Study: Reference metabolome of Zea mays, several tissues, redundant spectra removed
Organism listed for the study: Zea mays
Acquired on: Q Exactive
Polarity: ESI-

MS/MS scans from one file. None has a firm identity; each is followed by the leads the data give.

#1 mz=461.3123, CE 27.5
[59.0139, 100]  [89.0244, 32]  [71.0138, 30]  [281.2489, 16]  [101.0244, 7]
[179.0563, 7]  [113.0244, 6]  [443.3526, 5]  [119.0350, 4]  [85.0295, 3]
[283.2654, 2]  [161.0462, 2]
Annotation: Precursor loses C6H12O6 to 281.2489. Ranked ion formulas (unconfirmed): C24H45O8-, score 0.86. Under C24H45O8-: peaks explained: 281.2489 C18H33O2-, 179.0563 C6H11O6-, 119.0350 C4H7O4-, 113.0244 C5H5O3-, 101.0244 C4H5O3-, 89.0244 C3H5O3-, 71.0138 C3H3O2-, 59.0139 C2H3O2-. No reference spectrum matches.

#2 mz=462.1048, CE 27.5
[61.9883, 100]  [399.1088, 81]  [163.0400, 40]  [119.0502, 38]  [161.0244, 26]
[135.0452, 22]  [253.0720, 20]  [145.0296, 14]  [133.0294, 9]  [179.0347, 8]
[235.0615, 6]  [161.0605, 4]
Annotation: Ranked ion formulas (unconfirmed): C21H20NO11-, score 0.78. Under C21H20NO11-: peaks explained: 253.0720 C12H13O6-, 235.0615 C12H11O5-, 179.0347 C9H7O4-, 163.0400 C9H7O3-, 161.0605 C10H9O2-, 161.0244 C9H5O3-, 145.0296 C9H5O2-, 135.0452 C8H7O2-, 133.0294 C8H5O2-, 119.0502 C8H7O-. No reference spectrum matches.

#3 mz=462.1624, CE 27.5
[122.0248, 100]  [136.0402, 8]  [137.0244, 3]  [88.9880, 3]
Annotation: Ranked ion formulas (unconfirmed): C19H28NO12-, score 0.67; C20H32NO7S2-, score 0.19. Under C19H28NO12-: main product ions: 136.0402 C7H6NO2-, 122.0248 C6H4NO2-. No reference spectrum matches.

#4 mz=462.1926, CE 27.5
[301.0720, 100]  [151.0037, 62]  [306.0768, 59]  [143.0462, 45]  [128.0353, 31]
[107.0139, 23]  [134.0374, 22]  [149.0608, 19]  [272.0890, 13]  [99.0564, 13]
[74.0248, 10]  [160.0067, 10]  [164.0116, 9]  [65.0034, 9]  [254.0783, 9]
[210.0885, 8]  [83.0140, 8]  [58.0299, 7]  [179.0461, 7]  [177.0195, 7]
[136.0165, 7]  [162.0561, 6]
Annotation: By mass alone: 143.0462 C5H7N2O3-, 128.0353 C5H6NO3-, 99.0564 C4H7N2O-, 83.0140 C4H3O2-, 74.0248 C2H4NO2-, 58.0299 C2H4NO-. Ranked ion formulas (unconfirmed): C20H28N7O4S-, score 0.13. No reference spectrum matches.

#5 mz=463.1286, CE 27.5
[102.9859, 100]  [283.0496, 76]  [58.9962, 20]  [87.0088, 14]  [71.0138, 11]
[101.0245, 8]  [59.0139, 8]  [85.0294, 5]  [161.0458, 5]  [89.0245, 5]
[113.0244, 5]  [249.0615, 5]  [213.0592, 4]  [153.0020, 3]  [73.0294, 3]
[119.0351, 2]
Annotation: By mass alone: 101.0245 C4H5O3-, 87.0088 C3H3O3-, 85.0294 C4H5O2-, 71.0138 C3H3O2-, 59.0139 C2H3O2-. Ranked ion formulas (unconfirmed): C20H23N4O7S-, score 0.41. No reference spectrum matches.

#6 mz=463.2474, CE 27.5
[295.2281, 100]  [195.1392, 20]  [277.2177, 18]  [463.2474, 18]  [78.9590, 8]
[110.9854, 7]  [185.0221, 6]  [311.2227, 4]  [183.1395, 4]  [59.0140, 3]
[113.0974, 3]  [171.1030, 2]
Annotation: C22H40O8P-; most likely C22H41O8P as [M-H]-. No structure assigned.
Peaks: 463.2474 C22H40O8P- precursor; 295.2281 C18H31O3-; 277.2177 C18H29O2-; 195.1392 C12H19O2-; 185.0221 C4H10O6P-; 110.9854 CH4O4P-; 78.9590 O3P-
Candidates for C22H41O8P [M-H]-, with the chance of each: 0.17 CCCCCC1OC1CC=CCCCCCCCC(=O)OCC(O)COP(=O)(O)OC (in silico); 0.03 CCCCCC(O)C=CC=CCCCCCCCC(=O)OC(CO)COP(=O)(O)OC (in silico); 0.80 other

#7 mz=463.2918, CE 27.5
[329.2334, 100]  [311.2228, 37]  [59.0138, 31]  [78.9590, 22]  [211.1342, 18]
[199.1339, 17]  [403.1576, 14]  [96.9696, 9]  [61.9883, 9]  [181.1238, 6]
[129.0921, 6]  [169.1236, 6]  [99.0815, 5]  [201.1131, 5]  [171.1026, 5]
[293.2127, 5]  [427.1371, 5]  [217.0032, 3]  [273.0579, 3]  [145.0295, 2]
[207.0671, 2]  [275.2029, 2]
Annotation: A weak lead: MG 18:1;O3, C21H40O7, [M+CH3COO]-.
Peaks: 329.2334 C18H33O5-; 311.2228 C18H31O4-; 211.1342 C12H19O3-; 201.1131 C10H17O4-; 199.1339 C11H19O3-; 181.1238 C11H17O2-; 171.1026 C9H15O3-; 169.1236 C10H17O2-; 129.0921 C7H13O2-; 99.0815 C6H11O-; 59.0138 C2H3O2-

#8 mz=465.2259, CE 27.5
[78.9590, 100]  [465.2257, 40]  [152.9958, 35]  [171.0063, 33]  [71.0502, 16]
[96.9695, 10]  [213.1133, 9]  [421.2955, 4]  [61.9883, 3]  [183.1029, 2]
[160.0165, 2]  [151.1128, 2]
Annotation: Likely the lipid LPA 18:2;O2 (C21H39O9P, [M-H]-).
Peaks: 465.2257 C21H38O9P- precursor; 213.1133 C11H17O4-; 171.0063 C3H8O6P-; 152.9958 C3H6O5P-; 96.9695 H2O4P-; 78.9590 O3P-; 71.0502 C4H7O-

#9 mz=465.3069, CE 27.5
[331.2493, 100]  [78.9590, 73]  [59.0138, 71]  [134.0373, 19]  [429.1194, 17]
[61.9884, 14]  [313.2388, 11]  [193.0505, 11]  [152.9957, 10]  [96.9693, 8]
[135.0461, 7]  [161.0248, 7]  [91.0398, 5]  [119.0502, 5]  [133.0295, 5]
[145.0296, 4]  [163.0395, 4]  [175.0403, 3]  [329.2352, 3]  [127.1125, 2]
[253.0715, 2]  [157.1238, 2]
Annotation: By mass alone: 91.0398 C3H7O3-, 59.0138 C2H3O2-. No confident formula. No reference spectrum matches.

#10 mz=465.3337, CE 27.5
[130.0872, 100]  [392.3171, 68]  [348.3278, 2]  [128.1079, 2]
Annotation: Ranked ion formulas (unconfirmed): C26H45N2O5-, score 0.85. If right, neutral C26H46N2O5, [M-H]-. Under C26H45N2O5-: assigned ions: 392.3171 C24H42NO3-, 130.0872 C6H12NO2-. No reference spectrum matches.

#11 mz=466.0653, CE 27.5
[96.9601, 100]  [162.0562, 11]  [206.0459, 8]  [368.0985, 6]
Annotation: Ranked ion formulas (unconfirmed): C16H20NO13S-, score 0.17. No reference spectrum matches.

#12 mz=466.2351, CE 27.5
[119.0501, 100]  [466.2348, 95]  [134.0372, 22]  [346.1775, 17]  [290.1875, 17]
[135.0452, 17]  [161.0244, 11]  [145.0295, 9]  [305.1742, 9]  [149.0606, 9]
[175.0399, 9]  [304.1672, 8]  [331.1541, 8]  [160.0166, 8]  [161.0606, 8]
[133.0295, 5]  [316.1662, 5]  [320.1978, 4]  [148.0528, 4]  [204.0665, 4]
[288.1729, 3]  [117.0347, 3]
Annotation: C26H32N3O5-; most likely C26H33N3O5 as [M-H]-. No structure assigned.
Peaks: 466.2348 C26H32N3O5- precursor; 346.1775 C18H24N3O4-; 331.1541 C19H23O5-; 320.1978 C17H26N3O3-; 316.1662 C17H22N3O3-; 290.1875 C16H24N3O2-; 175.0399 C10H7O3-; 161.0606 C10H9O2-; 161.0244 C9H5O3-; 149.0606 C9H9O2-; 145.0295 C9H5O2-; 135.0452 C8H7O2-; 134.0372 C8H6O2-•; 133.0295 C8H5O2-; 119.0501 C8H7O-
Candidates for C26H33N3O5 [M-H]-, with the chance of each: 0.04 COc1cc(C=CC(=O)NCCCNCCCCNC(=O)C=Cc2ccc(O)cc2)ccc1O; 0.04 COc1cc(C=CC(=O)N(CCCN)CCCCNC(=O)C=Cc2ccc(O)cc2)ccc1O; 0.04 COc1cc(C=CC(=O)NCCCCNCCCNC(=O)C=Cc2ccc(O)cc2)ccc1O; 0.88 other

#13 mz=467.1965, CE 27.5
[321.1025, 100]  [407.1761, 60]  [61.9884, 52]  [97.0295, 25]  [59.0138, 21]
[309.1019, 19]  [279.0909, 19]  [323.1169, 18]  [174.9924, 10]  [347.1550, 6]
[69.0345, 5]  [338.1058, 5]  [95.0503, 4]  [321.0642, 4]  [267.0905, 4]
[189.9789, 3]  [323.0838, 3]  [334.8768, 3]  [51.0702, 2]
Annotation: By mass alone: 97.0295 C5H5O2-, 59.0138 C2H3O2-. Ranked ion formulas (unconfirmed): C21H31N4O6S-, score 0.21. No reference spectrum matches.

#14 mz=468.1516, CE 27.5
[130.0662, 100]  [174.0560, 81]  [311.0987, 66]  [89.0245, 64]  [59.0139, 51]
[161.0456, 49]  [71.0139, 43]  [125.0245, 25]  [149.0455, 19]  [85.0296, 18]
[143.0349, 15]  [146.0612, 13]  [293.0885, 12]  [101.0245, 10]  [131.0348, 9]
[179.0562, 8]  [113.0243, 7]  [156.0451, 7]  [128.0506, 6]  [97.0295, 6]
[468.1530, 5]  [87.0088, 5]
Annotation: [M-H]- of C21H27NO11; a weak lead is O=C(Cc1c[nH]c2ccccc12)OC1C(O)C(O)C(O)C(O)C1OC1OCC(O)C(O)C1O or something close to it. Class: Indoles and derivatives.
Peaks: 468.1530 C21H26NO11- precursor; 311.0987 C11H19O10-; 179.0562 C6H11O6-; 174.0560 C10H8NO2-; 161.0456 C6H9O5-; 156.0451 C10H6NO-; 149.0455 C5H9O5-; 146.0612 C9H8NO-; 143.0349 C6H7O4-; 131.0348 C5H7O4-; 130.0662 C9H8N-; 128.0506 C9H6N-; 125.0245 C6H5O3-; 113.0243 C5H5O3-; 101.0245 C4H5O3-; 97.0295 C5H5O2-; 89.0245 C3H5O3-; 87.0088 C3H3O3-; 85.0296 C4H5O2-; 71.0139 C3H3O2-; 59.0139 C2H3O2-
Candidates for C21H27NO11 [M-H]-, with the chance of each: 0.06 O=C(Cc1c[nH]c2ccccc12)OC1C(O)C(O)C(OC2OCC(O)C(O)C2O)C(O)C1O; 0.04 O=C(Cc1c[nH]c2ccccc12)OC1C(O)C(O)C(O)C(O)C1OC1OCC(O)C(O)C1O; 0.90 other

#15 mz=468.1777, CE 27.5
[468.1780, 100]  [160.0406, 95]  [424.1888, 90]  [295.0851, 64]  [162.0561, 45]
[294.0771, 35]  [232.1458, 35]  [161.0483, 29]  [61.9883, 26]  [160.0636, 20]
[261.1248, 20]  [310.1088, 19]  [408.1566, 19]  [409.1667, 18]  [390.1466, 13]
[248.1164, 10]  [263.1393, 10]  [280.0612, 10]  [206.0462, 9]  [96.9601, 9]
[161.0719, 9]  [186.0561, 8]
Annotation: Best ion formula, uncertain: C24H26N3O7-.
Peaks: 468.1780 C24H26N3O7- precursor; 408.1566 C22H22N3O5- (C2H4O2 lost); 310.1088 C18H16NO4-; 295.0851 C17H13NO4-•; 294.0771 C17H12NO4-; 280.0612 C16H10NO4-; 263.1393 C14H19N2O3-; 261.1248 C14H17N2O3-; 248.1164 C13H16N2O3-•; 232.1458 C13H18N3O-; 206.0462 C10H8NO4-; 186.0561 C11H8NO2-; 162.0561 C9H8NO2-; 161.0719 C9H9N2O-; 161.0483 C9H7NO2-•; 160.0636 C9H8N2O-•; 160.0406 C9H6NO2-

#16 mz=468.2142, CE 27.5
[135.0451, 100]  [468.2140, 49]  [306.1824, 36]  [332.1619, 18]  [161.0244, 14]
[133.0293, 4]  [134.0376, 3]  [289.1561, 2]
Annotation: Likely Di-caffeoyl-spermidine, O=C(C=Cc1ccc(O)c(O)c1)NCCCCNCCCNC(=O)C=Cc1ccc(O)c(O)c1 or a close isomer (C25H31N3O6, [M-H]-).
Peaks: 468.2140 C25H30N3O6- precursor; 332.1619 C17H22N3O4-; 306.1824 C16H24N3O3-; 161.0244 C9H5O3-; 135.0451 C8H7O2-; 133.0293 C8H5O2-
Candidates for C25H31N3O6 [M-H]-, with the chance of each: 0.47 Di-caffeoyl-spermidine, O=C(C=Cc1ccc(O)c(O)c1)NCCCCNCCCNC(=O)C=Cc1ccc(O)c(O)c1; 0.08 NCCCN(CCCCNC(=O)C=Cc1ccc(O)c(O)c1)C(=O)C=Cc1ccc(O)c(O)c1; 0.05 NCCCCN(CCCNC(=O)C=Cc1ccc(O)c(O)c1)C(=O)C=Cc1ccc(O)c(O)c1; 0.40 other

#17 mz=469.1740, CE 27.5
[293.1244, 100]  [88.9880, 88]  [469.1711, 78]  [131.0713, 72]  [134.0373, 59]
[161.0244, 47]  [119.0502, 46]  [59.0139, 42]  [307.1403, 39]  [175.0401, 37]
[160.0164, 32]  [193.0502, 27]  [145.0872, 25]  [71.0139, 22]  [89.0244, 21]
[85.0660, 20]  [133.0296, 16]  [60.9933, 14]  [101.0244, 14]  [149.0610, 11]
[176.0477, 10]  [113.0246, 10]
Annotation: Ranked ion formulas (unconfirmed): C19H33O11S-, score 0.86. Under C19H33O11S-: fragment formulas: 307.1403 C13H23O8-, 293.1244 C12H21O8-, 193.0502 C10H9O4-, 175.0401 C10H7O3-, 161.0244 C9H5O3-, 149.0610 C9H9O2-, 145.0872 C7H13O3-, 133.0296 C8H5O2-, 131.0713 C6H11O3-, 119.0502 C8H7O-, 113.0246 C5H5O3-, 101.0244 C4H5O3-, 89.0244 C3H5O3-, 88.9880 C2HO4-, 85.0660 C5H9O-, 71.0139 C3H3O2-, 60.9933 CHO3-, 59.0139 C2H3O2-. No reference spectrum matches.

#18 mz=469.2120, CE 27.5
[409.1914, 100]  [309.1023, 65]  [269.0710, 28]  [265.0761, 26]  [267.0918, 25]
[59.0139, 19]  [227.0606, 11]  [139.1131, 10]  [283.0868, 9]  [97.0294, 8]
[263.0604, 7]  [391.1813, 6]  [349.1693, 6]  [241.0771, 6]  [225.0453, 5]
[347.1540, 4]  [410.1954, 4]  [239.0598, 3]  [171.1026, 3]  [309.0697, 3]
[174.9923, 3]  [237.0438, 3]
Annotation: Precursor loses C2H4O2 to 409.1914. By mass alone: 139.1131 C9H15O-, 97.0294 C5H5O2-, 59.0139 C2H3O2-. Ranked ion formulas (unconfirmed): C21H33N4O6S-, score 0.10. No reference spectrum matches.

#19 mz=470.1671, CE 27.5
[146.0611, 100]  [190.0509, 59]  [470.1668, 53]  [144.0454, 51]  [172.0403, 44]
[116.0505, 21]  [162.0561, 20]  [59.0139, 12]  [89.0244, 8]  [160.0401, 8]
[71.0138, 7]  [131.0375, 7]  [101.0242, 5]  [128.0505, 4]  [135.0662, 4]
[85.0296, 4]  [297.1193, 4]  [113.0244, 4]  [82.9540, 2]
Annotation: Best ion formula, uncertain: C21H28NO11-.
Peaks: 470.1668 C21H28NO11- precursor; 297.1193 C11H21O9-; 190.0509 C10H8NO3-; 172.0403 C10H6NO2-; 162.0561 C9H8NO2-; 160.0401 C9H6NO2-; 146.0611 C9H8NO-; 144.0454 C9H6NO-; 135.0662 C5H11O4-; 128.0505 C9H6N-; 116.0505 C8H6N-; 101.0242 C4H5O3-; 89.0244 C3H5O3-; 85.0296 C4H5O2-; 71.0138 C3H3O2-; 59.0139 C2H3O2-

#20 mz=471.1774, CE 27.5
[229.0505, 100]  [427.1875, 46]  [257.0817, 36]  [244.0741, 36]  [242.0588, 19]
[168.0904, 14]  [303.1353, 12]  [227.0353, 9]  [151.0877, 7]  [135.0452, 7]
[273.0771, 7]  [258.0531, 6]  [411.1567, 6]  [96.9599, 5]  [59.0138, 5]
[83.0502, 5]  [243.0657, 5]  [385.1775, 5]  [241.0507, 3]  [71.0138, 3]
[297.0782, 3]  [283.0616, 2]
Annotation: Best ion formula, uncertain: C24H27N2O8-.
Peaks: 427.1875 C23H27N2O6- (CO2 lost); 411.1567 C22H23N2O6- (C2H4O2 lost); 385.1775 C21H25N2O5- (C3H2O3 lost); 303.1353 C16H19N2O4-; 273.0771 C15H13O5-; 257.0817 C15H13O4-; 244.0741 C14H12O4-•; 243.0657 C14H11O4-; 242.0588 C14H10O4-•; 229.0505 C13H9O4-; 227.0353 C13H7O4-; 168.0904 C8H12N2O2-•; 151.0877 C8H11N2O-; 135.0452 C8H7O2-; 83.0502 C5H7O-; 59.0138 C2H3O2-

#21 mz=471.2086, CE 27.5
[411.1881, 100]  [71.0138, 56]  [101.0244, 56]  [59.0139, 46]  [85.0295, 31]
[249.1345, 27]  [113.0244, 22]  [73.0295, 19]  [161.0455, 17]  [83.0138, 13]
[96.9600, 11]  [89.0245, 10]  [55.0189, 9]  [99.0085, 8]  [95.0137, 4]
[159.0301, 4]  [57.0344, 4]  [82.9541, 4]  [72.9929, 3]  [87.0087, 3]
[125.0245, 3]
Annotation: C19H35O13-; most likely C17H32O11 as [M+CH3COO]-. No structure assigned.
Peaks: 249.1345 C11H21O6-; 161.0455 C6H9O5-; 159.0301 C6H7O5-; 113.0244 C5H5O3-; 101.0244 C4H5O3-; 99.0085 C4H3O3-; 95.0137 C5H3O2-; 89.0245 C3H5O3-; 85.0295 C4H5O2-; 83.0138 C4H3O2-; 73.0295 C3H5O2-; 71.0138 C3H3O2-; 59.0139 C2H3O2-; 57.0344 C3H5O-; 55.0189 C3H3O-

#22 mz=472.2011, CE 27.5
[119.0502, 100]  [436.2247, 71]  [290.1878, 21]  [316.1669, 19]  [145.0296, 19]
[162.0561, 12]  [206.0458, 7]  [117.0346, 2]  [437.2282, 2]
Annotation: Tentatively Dicoumaroyl Spermidine, O=C(C=Cc1ccc(O)cc1)NCCCCNCCCNC(=O)C=Cc1ccc(O)cc1 (C25H31N3O4, [M+Cl]-).
Peaks: 436.2247 C25H30N3O4- (HCl lost); 206.0458 C10H8NO4-; 162.0561 C9H8NO2-; 145.0296 C9H5O2-; 119.0502 C8H7O-
Candidates for C25H31N3O4 [M+Cl]-, with the chance of each: 0.66 Dicoumaroyl Spermidine, O=C(C=Cc1ccc(O)cc1)NCCCCNCCCNC(=O)C=Cc1ccc(O)cc1; 0.07 NCCCNCCCCN(C(=O)C=Cc1ccc(O)cc1)C(=O)C=Cc1ccc(O)cc1; 0.03 NCCCCNCCCN(C(=O)C=Cc1ccc(O)cc1)C(=O)C=Cc1ccc(O)cc1; 0.24 other
